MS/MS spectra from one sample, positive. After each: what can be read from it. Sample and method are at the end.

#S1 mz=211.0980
MAJOR: m/z 149.0606 [C9H9O2+ from *CCOC(=O)c1ccccc1], 105.0356
MODERATE: m/z 211.1004, 193.1450, 150.0640, 149.0240 [C8H5O3+ (C3H10O lost)], 106.0398, 105.0084, 97.9900
MINOR: m/z 125.0580 [C7H9O2+ (C4H6O2 lost)]
Interpretation: Likely 2-(2-Hydroxyethoxy)ethyl benzoate, O=C(OCCOCCO)c1ccccc1 (C11H14O4, [M+H]+). Likely class: Benzene and substituted derivatives. A better scan would help confirm this. (p = 0.75). tR 5.6 min.
Structure candidates for C11H14O4 [M+H]+, most likely first: 2-(2-Hydroxyethoxy)ethyl benzoate, O=C(OCCOCCO)c1ccccc1: 0.75 | none of these: 0.25

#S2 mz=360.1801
MAJOR: m/z 163.0752 [C10H11O2+ (C10H15NO3 lost)]
MODERATE: m/z 355.1413, 339.1838, 311.1973, 299.0129, 267.0499, 164.0800, 164.0674, 105.0333 [C7H5O+]
MINOR: m/z 91.9239
Interpretation: [M+NH4]+ of C20H22O5; probably Di(propylene glycol) dibenzoate, CC(COCC(C)OC(=O)c1ccccc1)OC(=O)c1ccccc1 or a near isomer. Likely class: Benzene and substituted derivatives. A better scan would help confirm this. (p = 0.79). tR 5.7 min.
Structure candidates for C20H22O5 [M+NH4]+, most likely first: Di(propylene glycol) dibenzoate, CC(COCC(C)OC(=O)c1ccccc1)OC(=O)c1ccccc1: 0.46 | 2-(2-benzoyloxypropoxy)propyl benzoate, CC(COC(=O)c1ccccc1)OCC(C)OC(=O)c1ccccc1: 0.19 | 2-(1-benzoyloxypropan-2-yloxy)propyl benzoate, CC(COC(=O)c1ccccc1)OC(C)COC(=O)c1ccccc1: 0.09 | 3-(3-benzoyloxypropoxy)propyl benzoate, O=C(OCCCOCCCOC(=O)c1ccccc1)c1ccccc1: 0.08 | none of these: 0.18

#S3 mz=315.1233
MAJOR: m/z 149.0590 [C9H9O2+ from *CCOC(=O)c1ccccc1]
MODERATE: m/z 150.0639, 105.0345 [C7H5O+ benzoyl]
MINOR: m/z 282.1430, 259.2140, 250.9273
Interpretation: Likely Diethylene glycol dibenzoate, O=C(OCCOCCOC(=O)c1ccccc1)c1ccccc1 (C18H18O5, [M+H]+). (p = 0.89). tR 5.9 min.
Structure candidates for C18H18O5 [M+H]+, most likely first: Diethylene glycol dibenzoate, O=C(OCCOCCOC(=O)c1ccccc1)c1ccccc1: 0.89 | none of these: 0.11

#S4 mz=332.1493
MAJOR: m/z 149.0603 [C9H9O2+ (C9H13NO3 lost)]
MODERATE: m/z 316.1389, 311.1853, 296.2125, 292.9884, 151.0826, 149.0266
MINOR: m/z 310.2054, 258.0789, 235.0062
Interpretation: Tentative composition C18H22NO5+. (p = 0.52). tR 5.9 min.

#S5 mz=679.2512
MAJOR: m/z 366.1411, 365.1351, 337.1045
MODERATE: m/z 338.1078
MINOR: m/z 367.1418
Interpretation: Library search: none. Tentative formulas, best first: C40H39O10+, score 0.14. tR 6.0 min.

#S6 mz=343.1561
MAJOR: m/z 163.0764 [C10H11O2+ (C10H12O3 lost)]
MODERATE: m/z 164.0794, 105.0345 [C7H5O+]
MINOR: m/z 341.2431, 341.0985, 285.0365, 165.0755, 164.0326
Interpretation: [M+H]+ of C20H22O5; a weak lead is Di(propylene glycol) dibenzoate, CC(COCC(C)OC(=O)c1ccccc1)OC(=O)c1ccccc1 or something close to it. A better scan would help confirm this. (p = 0.68). tR 6.0 min.
Structure candidates for C20H22O5 [M+H]+, most likely first: Di(propylene glycol) dibenzoate, CC(COCC(C)OC(=O)c1ccccc1)OC(=O)c1ccccc1: 0.44 | 2-(2-benzoyloxypropoxy)propyl benzoate, CC(COC(=O)c1ccccc1)OCC(C)OC(=O)c1ccccc1: 0.04 | none of these: 0.52

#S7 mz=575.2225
MAJOR: m/z 366.1425, 365.1398, 337.1036, 261.1091 [C13H18NaO4+]
MODERATE: m/z 537.2401, 366.0948, 365.0382, 338.1115, 337.0113, 262.1090
Interpretation: Ion C31H36NaO9+, likely [M+Na]+ of C31H36O9; structure open. (p = 0.77). tR 6.0 min.

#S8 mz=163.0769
MAJOR: m/z 163.0764 [C10H11O2+ precursor], 105.0348 [C7H5O+ (C3H6O lost)]
MODERATE: m/z 106.0256
Interpretation: Ion C10H11O2+, likely [M+H]+ of C10H10O2; structure open. A better scan would help confirm this. (p = 0.73). tR 6.0 min.
Structure candidates for C10H10O2 [M+H]+, most likely first: Allyl benzoate, C=CCOC(=O)c1ccccc1: 0.25 | Benzoylacetone, CC(=O)CC(=O)c1ccccc1: 0.17 | cyclopropyl benzoate, O=C(OC1CC1)c1ccccc1: 0.03 | none of these: 0.55

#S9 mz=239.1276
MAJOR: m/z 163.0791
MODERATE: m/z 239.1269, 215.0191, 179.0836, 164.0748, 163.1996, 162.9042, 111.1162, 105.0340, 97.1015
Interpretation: Composition C13H19O4+; not identified further. A better scan would help confirm this. Some main peaks are unassigned, so the spectrum may be mixed. tR 6.1 min.

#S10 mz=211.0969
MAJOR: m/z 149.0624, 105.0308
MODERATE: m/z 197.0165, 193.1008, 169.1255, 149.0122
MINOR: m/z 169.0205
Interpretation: Tentative composition C11H15O4+. Some main peaks are unassigned, so the spectrum may be mixed. tR 6.1 min.

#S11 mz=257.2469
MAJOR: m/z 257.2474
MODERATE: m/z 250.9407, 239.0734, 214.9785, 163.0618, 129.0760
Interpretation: Tentative composition C16H33O2+. tR 6.1 min.

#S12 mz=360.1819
MAJOR: m/z 163.0768 [C10H11O2+ (C10H15NO3 lost)]
MODERATE: m/z 343.1533 [C20H23O5+ (NH3 lost)], 342.8803, 339.1193, 285.2746, 261.1104 [C15H17O4+ (C5H9NO lost)], 221.1069, 197.0085, 105.0377, 105.0170 [C3H5O4+]
Interpretation: [M+NH4]+ of C20H22O5; probably Di(propylene glycol) dibenzoate, CC(COCC(C)OC(=O)c1ccccc1)OC(=O)c1ccccc1 or a near isomer. Likely class: Benzene and substituted derivatives. A better scan would help confirm this. (p = 0.79). tR 6.2 min.
Structure candidates for C20H22O5 [M+NH4]+, most likely first: Di(propylene glycol) dibenzoate, CC(COCC(C)OC(=O)c1ccccc1)OC(=O)c1ccccc1: 0.46 | 2-(2-benzoyloxypropoxy)propyl benzoate, CC(COC(=O)c1ccccc1)OCC(C)OC(=O)c1ccccc1: 0.19 | 2-(1-benzoyloxypropan-2-yloxy)propyl benzoate, CC(COC(=O)c1ccccc1)OC(C)COC(=O)c1ccccc1: 0.09 | 3-(3-benzoyloxypropoxy)propyl benzoate, O=C(OCCCOCCCOC(=O)c1ccccc1)c1ccccc1: 0.08 | none of these: 0.18

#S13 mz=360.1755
MAJOR: m/z 163.0757 [C10H11O2+ (C10H15NO3 lost)], 105.0371
MODERATE: m/z 343.1465, 339.2171, 318.1661, 301.2090, 287.1183, 179.0024, 164.0798, 162.9969
Interpretation: [M+NH4]+ of C20H22O5; probably Di(propylene glycol) dibenzoate, CC(COCC(C)OC(=O)c1ccccc1)OC(=O)c1ccccc1 or a near isomer. Likely class: Benzene and substituted derivatives. A better scan would help confirm this. (p = 0.75). tR 6.2 min.
Structure candidates for C20H22O5 [M+NH4]+, most likely first: Di(propylene glycol) dibenzoate, CC(COCC(C)OC(=O)c1ccccc1)OC(=O)c1ccccc1: 0.42 | 2-(2-benzoyloxypropoxy)propyl benzoate, CC(COC(=O)c1ccccc1)OCC(C)OC(=O)c1ccccc1: 0.17 | 2-(1-benzoyloxypropan-2-yloxy)propyl benzoate, CC(COC(=O)c1ccccc1)OC(C)COC(=O)c1ccccc1: 0.09 | 3-(3-benzoyloxypropoxy)propyl benzoate, O=C(OCCCOCCCOC(=O)c1ccccc1)c1ccccc1: 0.07 | none of these: 0.25

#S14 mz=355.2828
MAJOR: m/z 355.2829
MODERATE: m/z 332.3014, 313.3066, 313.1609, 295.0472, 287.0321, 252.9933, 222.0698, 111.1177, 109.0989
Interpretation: Composition C21H39O4+; not identified further. A better scan would help confirm this. Some main peaks are unassigned, so the spectrum may be mixed. tR 6.3 min.

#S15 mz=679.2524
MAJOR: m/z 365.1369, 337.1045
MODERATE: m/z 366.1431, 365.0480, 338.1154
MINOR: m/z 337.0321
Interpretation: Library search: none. Tentative formulas, best first: C40H39O10+, score 0.19; C33H43O15+, score 0.13. tR 6.5 min.

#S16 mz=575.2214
MAJOR: m/z 366.1415, 365.1332 [C20H22NaO5+], 337.1059
MODERATE: m/z 367.1311 [C23H20NaO3+], 339.2150, 338.1115, 262.1086, 261.1085 [C13H18NaO4+], 261.0480, 233.0792
Interpretation: Ion C31H36NaO9+, likely [M+Na]+ of C31H36O9; structure open. (p = 0.77). tR 6.6 min.

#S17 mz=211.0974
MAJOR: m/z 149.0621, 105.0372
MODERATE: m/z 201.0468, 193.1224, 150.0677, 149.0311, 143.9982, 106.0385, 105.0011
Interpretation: Tentative composition C11H15O4+. A better scan would help confirm this. Some main peaks are unassigned, so the spectrum may be mixed. tR 6.7 min.

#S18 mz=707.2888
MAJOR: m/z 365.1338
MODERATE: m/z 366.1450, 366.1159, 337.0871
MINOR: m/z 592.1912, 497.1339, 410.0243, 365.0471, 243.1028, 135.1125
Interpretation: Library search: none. No formula scored well. tR 6.7 min.

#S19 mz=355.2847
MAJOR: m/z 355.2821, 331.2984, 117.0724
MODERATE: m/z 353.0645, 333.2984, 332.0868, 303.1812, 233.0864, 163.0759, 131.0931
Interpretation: Tentative composition C19H40NaO4+. This ion alone may not settle the call. Some main peaks are unassigned, so the spectrum may be mixed. tR 6.8 min.

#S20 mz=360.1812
MAJOR: m/z 164.0808, 163.0738 [C10H11O2+ (C10H15NO3 lost)]
MODERATE: m/z 358.3704, 301.1049 [C17H17O5+ (C3H9N lost)], 285.0790, 224.1694, 217.0479 [C12H9O4+ (C8H17NO lost)], 105.0142
MINOR: m/z 215.9299
Interpretation: [M+NH4]+ of C20H22O5; a weak lead is Di(propylene glycol) dibenzoate, CC(COCC(C)OC(=O)c1ccccc1)OC(=O)c1ccccc1 or something close to it. A better scan would help confirm this. (p = 0.60). tR 6.9 min.
Structure candidates for C20H22O5 [M+NH4]+, most likely first: Di(propylene glycol) dibenzoate, CC(COCC(C)OC(=O)c1ccccc1)OC(=O)c1ccccc1: 0.26 | 2-(2-benzoyloxypropoxy)propyl benzoate, CC(COC(=O)c1ccccc1)OCC(C)OC(=O)c1ccccc1: 0.09 | 2-(1-benzoyloxypropan-2-yloxy)propyl benzoate, CC(COC(=O)c1ccccc1)OC(C)COC(=O)c1ccccc1: 0.08 | 3-(3-benzoyloxypropoxy)propyl benzoate, O=C(OCCCOCCCOC(=O)c1ccccc1)c1ccccc1: 0.06 | none of these: 0.51

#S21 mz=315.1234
MAJOR: m/z 149.0605 [C9H9O2+ from *CCOC(=O)c1ccccc1]
MODERATE: m/z 150.0663, 149.0125, 105.0329 [C7H5O+ benzoyl]
MINOR: m/z 313.2755, 243.0014, 234.0714, 148.9597, 106.0457, 105.0132
Interpretation: Likely Diethylene glycol dibenzoate, O=C(OCCOCCOC(=O)c1ccccc1)c1ccccc1 (C18H18O5, [M+H]+). (p = 0.87). tR 7.0 min.
Structure candidates for C18H18O5 [M+H]+, most likely first: Diethylene glycol dibenzoate, O=C(OCCOCCOC(=O)c1ccccc1)c1ccccc1: 0.87 | none of these: 0.13

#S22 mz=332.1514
MAJOR: m/z 150.0676, 149.0591 [C9H9O2+ from *CCOC(=O)c1ccccc1]
MODERATE: m/z 178.9494, 167.0740, 149.0346, 106.0416
Interpretation: Likely Diethylene glycol dibenzoate, O=C(OCCOCCOC(=O)c1ccccc1)c1ccccc1 (C18H18O5, [M+NH4]+). Likely class: Benzene and substituted derivatives. A better scan would help confirm this. (p = 0.85). tR 7.1 min.
Structure candidates for C18H18O5 [M+NH4]+, most likely first: Diethylene glycol dibenzoate, O=C(OCCOCCOC(=O)c1ccccc1)c1ccccc1: 0.85 | none of these: 0.15

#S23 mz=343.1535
MAJOR: m/z 163.0761 [C10H11O2+ from *CC(C)OC(=O)c1ccccc1], 105.0329 [C7H5O+ benzoyl]
MODERATE: m/z 341.2686, 306.9697, 303.0162, 164.0814, 91.0592
MINOR: m/z 198.1642, 185.0033, 135.9413
Interpretation: Likely Di(propylene glycol) dibenzoate, CC(COCC(C)OC(=O)c1ccccc1)OC(=O)c1ccccc1 (C20H22O5, [M+H]+). A better scan would help confirm this. (p = 0.74). tR 7.1 min.
Structure candidates for C20H22O5 [M+H]+, most likely first: Di(propylene glycol) dibenzoate, CC(COCC(C)OC(=O)c1ccccc1)OC(=O)c1ccccc1: 0.74 | 2-(2-benzoyloxypropoxy)propyl benzoate, CC(COC(=O)c1ccccc1)OCC(C)OC(=O)c1ccccc1: 0.05 | none of these: 0.21

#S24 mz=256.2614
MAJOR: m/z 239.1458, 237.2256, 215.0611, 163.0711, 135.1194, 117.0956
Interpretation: Tentative composition C16H34NO+. A better scan would help confirm this. tR 7.1 min.

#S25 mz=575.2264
MAJOR: m/z 366.1296, 365.1403, 337.1070
MODERATE: m/z 367.1471, 365.0981 [C19H18NaO6+], 339.1230, 338.0996, 338.0571, 261.1207, 244.9569
Interpretation: Ion C31H36NaO9+, likely [M+Na]+ of C31H36O9; structure open. A better scan would help confirm this. (p = 0.72). tR 7.2 min.

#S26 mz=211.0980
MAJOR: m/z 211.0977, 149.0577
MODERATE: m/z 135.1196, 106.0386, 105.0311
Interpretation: Composition C11H15O4+; not identified further. A better scan would help confirm this. Some main peaks are unassigned, so the spectrum may be mixed. tR 7.2 min.

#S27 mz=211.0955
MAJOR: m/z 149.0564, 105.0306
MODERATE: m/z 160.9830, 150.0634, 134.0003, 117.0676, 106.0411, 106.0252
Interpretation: Composition C11H15O4+; not identified further. A better scan would help confirm this. Some main peaks are unassigned, so the spectrum may be mixed. tR 7.2 min.

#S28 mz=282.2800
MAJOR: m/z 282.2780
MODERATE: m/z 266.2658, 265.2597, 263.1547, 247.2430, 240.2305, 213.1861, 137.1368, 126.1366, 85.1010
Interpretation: Composition C18H36NO+; not identified further. A better scan would help confirm this. tR 7.2 min.

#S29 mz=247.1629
MAJOR: m/z 247.1653 [C12H19N6+ precursor], 124.0866 [C6H10N3+ (C6H9N3 lost)]
MODERATE: m/z 125.0705, 124.0499, 109.0990
Interpretation: Tentative composition C12H19N6+. A better scan would help confirm this. (p = 0.77). tR 7.3 min.

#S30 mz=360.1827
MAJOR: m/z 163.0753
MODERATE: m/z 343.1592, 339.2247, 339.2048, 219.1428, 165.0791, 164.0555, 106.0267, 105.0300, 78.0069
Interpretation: Tentative composition C20H26NO5+. A better scan would help confirm this. tR 7.5 min.

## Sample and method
Instrument: maXis
Run type: blank
Method: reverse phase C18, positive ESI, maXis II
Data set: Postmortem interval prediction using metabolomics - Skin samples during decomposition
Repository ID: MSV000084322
